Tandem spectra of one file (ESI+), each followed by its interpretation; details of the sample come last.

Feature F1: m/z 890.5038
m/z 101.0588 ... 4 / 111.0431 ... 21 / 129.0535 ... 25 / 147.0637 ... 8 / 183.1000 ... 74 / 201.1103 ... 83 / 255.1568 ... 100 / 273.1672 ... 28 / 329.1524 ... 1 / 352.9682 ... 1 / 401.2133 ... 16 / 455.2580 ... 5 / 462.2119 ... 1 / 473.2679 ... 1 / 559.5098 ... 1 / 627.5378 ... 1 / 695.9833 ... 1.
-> By mass alone: 147.0637 C6H11O4+, 129.0535 C6H9O3+, 111.0431 C6H7O2+. Retention time: 12.6 min.

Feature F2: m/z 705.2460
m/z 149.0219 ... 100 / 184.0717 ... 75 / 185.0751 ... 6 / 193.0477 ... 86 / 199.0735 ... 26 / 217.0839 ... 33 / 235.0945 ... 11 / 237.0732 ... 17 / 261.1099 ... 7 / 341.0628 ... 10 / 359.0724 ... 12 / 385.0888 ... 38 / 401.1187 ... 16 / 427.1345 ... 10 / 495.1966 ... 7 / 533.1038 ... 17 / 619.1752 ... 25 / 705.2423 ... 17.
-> Candidate ion formulas, none certain: C38H41O13+ 0.14. Retention time: 11.6 min.

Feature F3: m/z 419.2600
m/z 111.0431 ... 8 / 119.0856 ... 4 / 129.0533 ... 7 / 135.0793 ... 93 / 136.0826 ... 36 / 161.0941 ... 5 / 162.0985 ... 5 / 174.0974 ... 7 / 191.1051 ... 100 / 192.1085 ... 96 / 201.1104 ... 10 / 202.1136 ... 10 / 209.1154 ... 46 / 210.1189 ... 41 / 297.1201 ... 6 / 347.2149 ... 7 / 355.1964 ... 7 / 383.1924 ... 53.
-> By mass alone: 135.0793 C9H11O+, 129.0533 C6H9O3+, 111.0431 C6H7O2+. Retention time: 11.7 min.

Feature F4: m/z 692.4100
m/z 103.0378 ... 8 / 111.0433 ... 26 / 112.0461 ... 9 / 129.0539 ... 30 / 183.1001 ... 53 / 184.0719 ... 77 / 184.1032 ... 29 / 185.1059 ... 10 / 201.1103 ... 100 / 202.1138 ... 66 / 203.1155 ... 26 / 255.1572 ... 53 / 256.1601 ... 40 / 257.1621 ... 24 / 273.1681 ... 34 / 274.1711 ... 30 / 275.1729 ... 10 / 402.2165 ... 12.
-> By mass alone: 129.0539 C6H9O3+, 111.0433 C6H7O2+, 103.0378 C4H7O3+. Retention time: 11.8 min.

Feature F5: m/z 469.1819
m/z 149.0222 ... 100 C8H5O3+ / 167.0326 ... 4 / 181.0637 ... 1 / 199.0738 ... 9 C13H11O2+ / 217.0842 ... 51 C13H13O3+ / 235.0947 ... 28 C13H15O4+ / 253.1051 ... 4 C13H17O5+ / 297.0374 ... 2 / 303.1570 ... 6 C18H23O4+ / 383.1096 ... 77 C21H19O7+ / 401.1199 ... 3 / 469.1824 ... 46 C26H29O8+ (precursor).
-> Best ion formula, uncertain: C26H29O8+. Retention time: 12.6 min.

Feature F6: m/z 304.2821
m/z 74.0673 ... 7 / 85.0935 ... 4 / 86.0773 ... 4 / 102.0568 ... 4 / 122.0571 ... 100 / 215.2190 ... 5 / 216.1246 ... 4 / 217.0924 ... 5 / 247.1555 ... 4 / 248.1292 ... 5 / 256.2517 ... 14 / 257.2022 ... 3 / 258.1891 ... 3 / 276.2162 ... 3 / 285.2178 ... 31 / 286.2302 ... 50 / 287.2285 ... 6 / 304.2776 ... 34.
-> The ion is C17H38NO3+. A better scan would help confirm this. Much of the strong signal is not assigned to this ion. Retention time: 12.8 min.

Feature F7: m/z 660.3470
m/z 101.0592 ... 8 C5H9O2+ / 133.0640 ... 3 / 135.0571 ... 2 / 135.0793 ... 100 C9H11O+ / 173.0945 ... 47 C12H13O+ / 176.9790 ... 2 / 191.1049 ... 75 C12H15O2+ (*C(C)(C)c1ccc(OCC2CO2)cc1) / 209.1154 ... 74 C12H17O3+ (*C(C)(C)c1ccc(OCC(O)CO)cc1) / 265.1394 ... 2 / 285.1460 ... 5 C18H21O3+ / 325.1772 ... 39 C21H25O3+ / 359.1824 ... 4 / 383.0074 ... 2 / 417.2498 ... 2 / 458.9306 ... 2 / 475.2434 ... 25 C30H35O5+ / 493.2532 ... 26 C30H37O6+ / 509.8976 ... 2.
-> [M+NH4]+ of C39H46O8, probably CC(C)(c1ccc(OCC(O)CO)cc1)c1ccc(OCC(O)COc2ccc(C(C)(C)c3ccc(OCC4CO4)cc3)cc2)cc1. Class: Benzene and substituted derivatives. Retention time: 11.7 min.
Candidates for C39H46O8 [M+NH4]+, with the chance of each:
  CC(C)(c1ccc(OCC(O)CO)cc1)c1ccc(OCC(O)COc2ccc(C(C)(C)c3ccc(OCC4CO4)cc3)cc2)cc1, p=77%
  other, p=23%

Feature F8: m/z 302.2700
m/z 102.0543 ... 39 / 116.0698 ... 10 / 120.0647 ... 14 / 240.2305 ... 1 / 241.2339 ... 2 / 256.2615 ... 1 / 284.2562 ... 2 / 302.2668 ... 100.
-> By mass alone: 120.0647 C4H10NO3+, 116.0698 C5H10NO2+, 102.0543 C4H8NO2+. Retention time: 12.9 min.

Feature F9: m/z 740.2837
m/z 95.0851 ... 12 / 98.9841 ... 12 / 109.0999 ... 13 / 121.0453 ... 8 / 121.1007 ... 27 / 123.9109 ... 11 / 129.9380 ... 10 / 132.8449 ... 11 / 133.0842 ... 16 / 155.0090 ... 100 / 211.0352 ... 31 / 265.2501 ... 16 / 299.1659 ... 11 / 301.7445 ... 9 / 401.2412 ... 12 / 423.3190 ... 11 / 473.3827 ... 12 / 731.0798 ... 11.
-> By mass alone: 121.1007 C9H13+, 109.0999 C8H13+, 95.0851 C7H11+. Retention time: 11.5 min.

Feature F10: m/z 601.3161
m/z 101.0588 ... 14 C5H9O2+ / 111.0431 ... 53 C6H7O2+ / 129.0535 ... 49 C6H9O3+ / 147.0638 ... 8 C6H11O4+ / 165.0895 ... 1 / 183.0999 ... 44 C10H15O3+ / 201.1102 ... 100 C10H17O4+ / 221.0789 ... 2 / 255.1567 ... 20 C14H23O4+ / 293.1364 ... 1 / 311.1462 ... 3 / 329.1564 ... 4 / 383.2021 ... 1 / 401.2135 ... 4 C20H33O8+.
-> Likely (AA-BD)3 cyclic, O=C1CCCCC(=O)OCCCCOC(=O)CCCCC(=O)OCCCCOC(=O)CCCCC(=O)OCCCCO1 or a close isomer (C30H48O12, [M+H]+). Class: Carboxylic acids and derivatives. Retention time: 10.6 min.
Candidates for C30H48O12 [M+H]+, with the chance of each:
  (AA-BD)3 cyclic, O=C1CCCCC(=O)OCCCCOC(=O)CCCCC(=O)OCCCCOC(=O)CCCCC(=O)OCCCCO1, p=40%
  other, p=60%

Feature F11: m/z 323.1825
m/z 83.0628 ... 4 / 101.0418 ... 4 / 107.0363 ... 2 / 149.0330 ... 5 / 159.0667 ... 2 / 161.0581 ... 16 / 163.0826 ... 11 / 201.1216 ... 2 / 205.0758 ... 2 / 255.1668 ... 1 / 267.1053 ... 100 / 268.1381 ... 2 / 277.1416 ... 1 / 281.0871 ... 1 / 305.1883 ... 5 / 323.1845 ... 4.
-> Best ion formula, uncertain: C18H27O5+. A better scan would help confirm this. Much of the strong signal is not assigned to this ion. Retention time: 10.7 min.

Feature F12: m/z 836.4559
m/z 91.0532 ... 2 / 93.0692 ... 2 / 95.0849 ... 2 / 101.0588 ... 10 C5H9O2+ / 105.0686 ... 2 / 109.1004 ... 2 / 111.0430 ... 40 C6H7O2+ / 119.0844 ... 3 / 129.0535 ... 39 C6H9O3+ / 131.0845 ... 1 / 147.0638 ... 9 C6H11O4+ / 183.0999 ... 69 C10H15O3+ / 201.1102 ... 100 C10H17O4+ / 207.9959 ... 3 / 255.1568 ... 34 C14H23O4+ / 273.1672 ... 13 C14H25O5+ / 341.3003 ... 2 / 401.2140 ... 6 C20H33O8+.
-> Ion C40H70NO17+, likely [M+NH4]+ of C40H66O17; structure open. Retention time: 11.5 min.
Candidates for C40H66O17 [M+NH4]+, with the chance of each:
  O=C(O)CCCCC(=O)OCCCCOC(=O)CCCCC(=O)OCCCCOC(=O)CCCCC(=O)OCCCCOC(=O)CCCCC(=O)OCCCCO (in silico), p=20%
  other, p=80%

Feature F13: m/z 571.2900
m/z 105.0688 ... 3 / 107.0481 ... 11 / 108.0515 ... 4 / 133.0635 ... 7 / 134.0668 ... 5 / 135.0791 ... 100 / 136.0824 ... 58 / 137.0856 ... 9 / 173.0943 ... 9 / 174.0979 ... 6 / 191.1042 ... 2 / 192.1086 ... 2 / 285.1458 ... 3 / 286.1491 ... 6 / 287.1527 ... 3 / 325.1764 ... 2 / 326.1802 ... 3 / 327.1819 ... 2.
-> By mass alone: 173.0943 C12H13O+, 135.0791 C9H11O+, 107.0481 C7H7O+. Retention time: 12.9 min.

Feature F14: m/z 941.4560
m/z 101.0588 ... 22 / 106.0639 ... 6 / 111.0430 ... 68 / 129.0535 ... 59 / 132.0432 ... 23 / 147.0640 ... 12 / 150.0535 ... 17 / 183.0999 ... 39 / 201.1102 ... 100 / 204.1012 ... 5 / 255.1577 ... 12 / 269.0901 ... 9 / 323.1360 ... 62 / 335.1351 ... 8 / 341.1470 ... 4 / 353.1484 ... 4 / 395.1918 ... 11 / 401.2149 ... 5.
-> By mass alone: 147.0640 C6H11O4+, 129.0535 C6H9O3+, 111.0430 C6H7O2+, 106.0639 C7H8N+, 101.0588 C5H9O2+. Retention time: 12.0 min.

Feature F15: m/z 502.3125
m/z 101.0588 ... 21 C5H9O2+ / 111.0430 ... 59 C6H7O2+ / 119.0852 ... 29 C9H11+ / 121.0276 ... 40 C7H5O2+ / 129.0537 ... 36 C6H9O3+ / 133.0848 ... 100 / 147.0777 ... 14 / 165.0889 ... 14 C10H13O2+ / 177.1103 ... 35 / 183.0997 ... 33 C10H15O3+ / 201.1102 ... 62 C10H17O4+ / 202.1131 ... 13 / 220.9425 ... 12 / 221.1130 ... 17 / 228.1336 ... 19 / 255.0352 ... 13 / 327.1956 ... 12 / 409.1035 ... 12.
-> Best ion formula, uncertain: C29H44NO6+. A better scan would help confirm this. Retention time: 12.1 min.

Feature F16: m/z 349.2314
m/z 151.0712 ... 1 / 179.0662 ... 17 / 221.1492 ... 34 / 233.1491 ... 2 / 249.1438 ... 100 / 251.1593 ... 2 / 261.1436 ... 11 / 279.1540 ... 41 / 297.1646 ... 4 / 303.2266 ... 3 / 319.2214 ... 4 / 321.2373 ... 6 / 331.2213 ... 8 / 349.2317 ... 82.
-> Candidate ion formulas, none certain: C19H34NaO4+ 0.10. Retention time: 12.4 min.

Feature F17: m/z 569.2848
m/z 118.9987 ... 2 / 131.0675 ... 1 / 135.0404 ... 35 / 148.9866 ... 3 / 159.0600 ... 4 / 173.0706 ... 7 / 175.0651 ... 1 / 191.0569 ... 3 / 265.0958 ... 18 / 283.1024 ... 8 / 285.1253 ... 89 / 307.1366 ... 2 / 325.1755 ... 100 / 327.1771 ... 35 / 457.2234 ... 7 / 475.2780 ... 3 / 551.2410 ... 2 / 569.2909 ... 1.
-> Best ion formula, uncertain: C36H41O6+. A better scan would help confirm this. Much of the strong signal is not assigned to this ion. Retention time: 12.8 min.

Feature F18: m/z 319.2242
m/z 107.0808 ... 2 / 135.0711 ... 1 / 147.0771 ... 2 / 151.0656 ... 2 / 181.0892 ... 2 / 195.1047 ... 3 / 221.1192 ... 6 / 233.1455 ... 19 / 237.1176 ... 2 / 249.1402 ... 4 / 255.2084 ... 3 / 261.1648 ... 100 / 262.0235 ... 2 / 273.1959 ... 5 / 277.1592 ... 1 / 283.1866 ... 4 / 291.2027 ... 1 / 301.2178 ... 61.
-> The ion is C20H31O3+. A better scan would help confirm this. Much of the strong signal is not assigned to this ion. Retention time: 12.3 min.

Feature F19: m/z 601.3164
m/z 101.0588 ... 7 C5H9O2+ / 111.0432 ... 32 C6H7O2+ / 129.0535 ... 34 C6H9O3+ / 147.0640 ... 7 C6H11O4+ / 183.1000 ... 60 C10H15O3+ / 201.1104 ... 100 C10H17O4+ / 255.1568 ... 37 C14H23O4+ / 273.1675 ... 1 / 401.2134 ... 5 C20H33O8+.
-> Likely (AA-BD)3 cyclic, O=C1CCCCC(=O)OCCCCOC(=O)CCCCC(=O)OCCCCOC(=O)CCCCC(=O)OCCCCO1 or a close isomer (C30H48O12, [M+H]+). Class: Carboxylic acids and derivatives. Retention time: 11.7 min.
Candidates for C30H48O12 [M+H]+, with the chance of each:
  (AA-BD)3 cyclic, O=C1CCCCC(=O)OCCCCOC(=O)CCCCC(=O)OCCCCOC(=O)CCCCC(=O)OCCCCO1, p=40%
  other, p=60%

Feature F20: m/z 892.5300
m/z 105.0690 ... 100 C8H9+ / 111.0431 ... 7 C6H7O2+ / 121.0636 ... 11 C8H9O+ / 129.0536 ... 7 C6H9O3+ / 131.0844 ... 11 C10H11+ / 133.0848 ... 55 / 147.0791 ... 9 C10H11O+ / 177.1104 ... 10 / 183.0999 ... 16 C10H15O3+ / 184.1033 ... 7 / 201.1103 ... 33 C10H17O4+ / 202.1138 ... 13 / 225.1254 ... 54 C16H17O+ / 251.1409 ... 7 C18H19O+ / 255.1565 ... 18 C14H23O4+ / 256.1603 ... 11 / 269.1513 ... 12 C18H21O2+ / 373.2126 ... 12 C26H29O2+.
-> Best ion formula, uncertain: C48H78NO14+. Retention time: 12.7 min.
Candidates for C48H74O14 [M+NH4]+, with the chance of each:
  CC(c1ccccc1)c1ccc(OCCOCCOCCOCCOCCOCCOCCOCCOCCOCCOCCOCCOCCO)c(C(C)c2ccccc2)c1, p=22%
  other, p=78%

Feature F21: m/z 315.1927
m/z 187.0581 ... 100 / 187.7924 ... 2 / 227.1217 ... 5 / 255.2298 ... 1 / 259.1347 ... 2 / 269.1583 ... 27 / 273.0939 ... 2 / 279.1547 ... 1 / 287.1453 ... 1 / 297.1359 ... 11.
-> The ion is C20H27O3+. A better scan would help confirm this. Much of the strong signal is not assigned to this ion. Retention time: 13.0 min.

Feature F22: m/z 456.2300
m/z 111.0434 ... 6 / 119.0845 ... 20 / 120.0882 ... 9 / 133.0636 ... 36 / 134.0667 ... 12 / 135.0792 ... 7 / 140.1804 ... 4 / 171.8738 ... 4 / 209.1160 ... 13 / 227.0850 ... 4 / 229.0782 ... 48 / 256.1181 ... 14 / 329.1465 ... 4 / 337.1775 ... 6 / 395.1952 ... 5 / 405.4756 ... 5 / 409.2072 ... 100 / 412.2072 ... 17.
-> By mass alone: 135.0792 C9H11O+, 119.0845 C9H11+, 111.0434 C6H7O2+. Retention time: 12.0 min.

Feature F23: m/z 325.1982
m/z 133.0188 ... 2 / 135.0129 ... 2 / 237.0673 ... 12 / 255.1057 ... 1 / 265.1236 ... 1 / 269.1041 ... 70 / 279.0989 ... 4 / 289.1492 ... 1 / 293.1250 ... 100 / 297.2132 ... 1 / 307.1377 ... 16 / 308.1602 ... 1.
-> Best ion formula, uncertain: C18H29O5+. A better scan would help confirm this. Much of the strong signal is not assigned to this ion. Retention time: 11.9 min.

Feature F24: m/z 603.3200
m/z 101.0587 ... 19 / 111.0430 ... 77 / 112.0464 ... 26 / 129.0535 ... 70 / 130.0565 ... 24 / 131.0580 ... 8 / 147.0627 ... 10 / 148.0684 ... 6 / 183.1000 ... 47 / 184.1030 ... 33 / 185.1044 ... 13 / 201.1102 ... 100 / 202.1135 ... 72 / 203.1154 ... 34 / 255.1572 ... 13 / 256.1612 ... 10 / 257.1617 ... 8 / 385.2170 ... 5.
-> By mass alone: 129.0535 C6H9O3+, 111.0430 C6H7O2+, 101.0587 C5H9O2+. Retention time: 10.6 min.

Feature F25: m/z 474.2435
m/z 97.0276 ... 2 / 98.0352 ... 4 / 105.0688 ... 2 / 107.0846 ... 2 / 111.0434 ... 3 / 119.0845 ... 20 C9H11+ / 120.0557 ... 2 / 129.0534 ... 3 / 133.0636 ... 100 C9H9O+ / 135.0793 ... 4 C9H11O+ / 148.0504 ... 3 / 150.0661 ... 10 / 151.0738 ... 16 C9H11O2+ / 178.0478 ... 2 / 183.1001 ... 3 / 193.0841 ... 6 C11H13O3+ / 201.1100 ... 2 / 202.1133 ... 2.
-> Best ion formula, uncertain: C26H36NO7+. A better scan would help confirm this. Retention time: 11.5 min.

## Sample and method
Source: Homo sapiens
Acquired on: LTQ Orbitrap Velos
Study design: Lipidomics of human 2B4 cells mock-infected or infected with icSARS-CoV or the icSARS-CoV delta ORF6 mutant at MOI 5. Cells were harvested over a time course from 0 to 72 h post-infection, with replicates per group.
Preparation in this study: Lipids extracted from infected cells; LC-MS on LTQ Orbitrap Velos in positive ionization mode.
Sample: time: 24 h post-infection; dose: MOI 5; method: lipidomics, positive ionization, LTQ Orbitrap Velos; material: cells; strain: 2B4; treatment: icSARS-CoV delta ORF6 mutant infection
Dataset: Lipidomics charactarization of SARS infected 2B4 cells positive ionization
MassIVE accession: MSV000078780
